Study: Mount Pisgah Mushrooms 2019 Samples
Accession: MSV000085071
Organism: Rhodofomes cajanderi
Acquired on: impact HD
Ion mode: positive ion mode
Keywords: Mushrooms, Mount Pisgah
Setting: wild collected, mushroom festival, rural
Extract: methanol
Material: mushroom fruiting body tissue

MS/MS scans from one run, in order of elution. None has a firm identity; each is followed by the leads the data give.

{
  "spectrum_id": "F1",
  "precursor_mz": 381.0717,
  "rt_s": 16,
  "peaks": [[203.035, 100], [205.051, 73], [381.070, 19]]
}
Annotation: Reads as inorganic or metal-containing ion. A better scan would help confirm this.

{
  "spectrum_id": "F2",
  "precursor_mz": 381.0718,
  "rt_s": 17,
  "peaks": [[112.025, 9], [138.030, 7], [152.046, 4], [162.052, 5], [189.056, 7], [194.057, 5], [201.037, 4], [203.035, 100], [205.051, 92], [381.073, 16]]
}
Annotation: Reads as inorganic or metal-containing ion. A better scan would help confirm this.

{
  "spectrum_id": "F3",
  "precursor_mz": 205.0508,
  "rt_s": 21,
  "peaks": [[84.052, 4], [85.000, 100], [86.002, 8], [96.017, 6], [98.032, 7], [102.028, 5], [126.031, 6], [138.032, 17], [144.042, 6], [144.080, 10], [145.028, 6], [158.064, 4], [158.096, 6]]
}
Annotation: Small ions: 144.080 C10H10N+.

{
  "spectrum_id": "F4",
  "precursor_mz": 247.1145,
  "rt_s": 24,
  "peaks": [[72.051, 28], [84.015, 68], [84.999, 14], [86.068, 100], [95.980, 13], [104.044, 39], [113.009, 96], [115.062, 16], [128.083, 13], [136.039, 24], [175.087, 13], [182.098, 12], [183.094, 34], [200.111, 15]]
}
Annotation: Unassigned.

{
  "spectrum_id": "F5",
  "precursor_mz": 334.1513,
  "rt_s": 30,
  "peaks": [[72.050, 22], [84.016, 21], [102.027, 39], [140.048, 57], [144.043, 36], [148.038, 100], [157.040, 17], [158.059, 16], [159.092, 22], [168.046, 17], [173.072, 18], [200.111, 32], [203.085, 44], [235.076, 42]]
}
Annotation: Small ions: 159.092 C10H11N2+. Commonly read as 159.092 (tryptophan immonium), though other structures fit.

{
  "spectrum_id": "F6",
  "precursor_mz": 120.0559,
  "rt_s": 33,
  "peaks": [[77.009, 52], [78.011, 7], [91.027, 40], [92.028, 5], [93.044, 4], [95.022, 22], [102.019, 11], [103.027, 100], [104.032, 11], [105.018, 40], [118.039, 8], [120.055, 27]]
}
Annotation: Small ions: 118.039 C6H4N3+.

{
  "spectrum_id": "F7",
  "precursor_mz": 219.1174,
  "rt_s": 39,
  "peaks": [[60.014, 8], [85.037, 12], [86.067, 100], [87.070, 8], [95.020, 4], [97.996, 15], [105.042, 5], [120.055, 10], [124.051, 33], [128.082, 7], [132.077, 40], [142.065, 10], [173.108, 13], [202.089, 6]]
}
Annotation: Not annotated.

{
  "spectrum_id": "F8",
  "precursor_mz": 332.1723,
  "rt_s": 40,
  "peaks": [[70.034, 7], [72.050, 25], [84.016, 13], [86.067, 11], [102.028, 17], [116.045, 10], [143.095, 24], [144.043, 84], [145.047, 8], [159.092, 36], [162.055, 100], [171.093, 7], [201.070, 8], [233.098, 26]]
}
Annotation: Small ions: 159.092 C10H11N2+. Commonly read as 159.092 (tryptophan immonium), though other structures fit. Formula candidates: C16H22N5O3+, score 0.09.

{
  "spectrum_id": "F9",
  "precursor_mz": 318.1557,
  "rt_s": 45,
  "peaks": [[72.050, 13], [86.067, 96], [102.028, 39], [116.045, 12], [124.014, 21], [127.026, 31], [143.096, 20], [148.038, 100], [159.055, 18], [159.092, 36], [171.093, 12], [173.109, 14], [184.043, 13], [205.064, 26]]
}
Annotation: Small ions: 159.092 C10H11N2+. Commonly read as 159.092 (tryptophan immonium), though other structures fit.

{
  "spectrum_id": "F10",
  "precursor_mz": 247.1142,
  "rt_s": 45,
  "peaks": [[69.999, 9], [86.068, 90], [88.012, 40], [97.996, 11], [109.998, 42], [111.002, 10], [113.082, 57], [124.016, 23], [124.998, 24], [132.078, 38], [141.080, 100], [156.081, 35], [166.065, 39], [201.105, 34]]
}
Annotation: Small ions: 113.082 C4H9N4+.

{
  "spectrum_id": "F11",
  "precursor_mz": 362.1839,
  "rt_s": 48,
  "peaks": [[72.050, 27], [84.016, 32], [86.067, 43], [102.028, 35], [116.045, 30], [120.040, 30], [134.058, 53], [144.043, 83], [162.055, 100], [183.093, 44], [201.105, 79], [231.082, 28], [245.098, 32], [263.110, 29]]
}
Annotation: Unassigned.

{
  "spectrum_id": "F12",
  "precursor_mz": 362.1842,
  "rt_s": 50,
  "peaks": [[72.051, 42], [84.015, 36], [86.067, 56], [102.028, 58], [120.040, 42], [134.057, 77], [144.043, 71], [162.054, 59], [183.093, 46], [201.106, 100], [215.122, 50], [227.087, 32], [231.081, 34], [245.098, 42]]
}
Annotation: No annotation.

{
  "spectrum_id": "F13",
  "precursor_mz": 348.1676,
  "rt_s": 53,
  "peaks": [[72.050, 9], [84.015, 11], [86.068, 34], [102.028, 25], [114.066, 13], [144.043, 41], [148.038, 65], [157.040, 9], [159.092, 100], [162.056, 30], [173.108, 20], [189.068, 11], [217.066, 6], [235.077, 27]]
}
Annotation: Small ions: 159.092 C10H11N2+, 114.066 C4H8N3O+. Commonly read as 159.092 (tryptophan immonium), though other structures fit.

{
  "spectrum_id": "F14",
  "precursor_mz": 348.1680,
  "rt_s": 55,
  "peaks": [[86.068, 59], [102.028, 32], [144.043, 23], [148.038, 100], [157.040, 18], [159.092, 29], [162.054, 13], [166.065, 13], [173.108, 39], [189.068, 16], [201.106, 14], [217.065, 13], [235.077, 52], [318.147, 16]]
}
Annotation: Small ions: 159.092 C10H11N2+. Commonly read as 159.092 (tryptophan immonium), though other structures fit.

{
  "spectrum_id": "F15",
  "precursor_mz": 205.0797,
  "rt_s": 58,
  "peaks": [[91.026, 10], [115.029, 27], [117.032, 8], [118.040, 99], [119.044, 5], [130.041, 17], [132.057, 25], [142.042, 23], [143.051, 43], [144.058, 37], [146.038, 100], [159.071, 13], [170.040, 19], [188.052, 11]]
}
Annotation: Mass differences fit NH3 to 188.052.
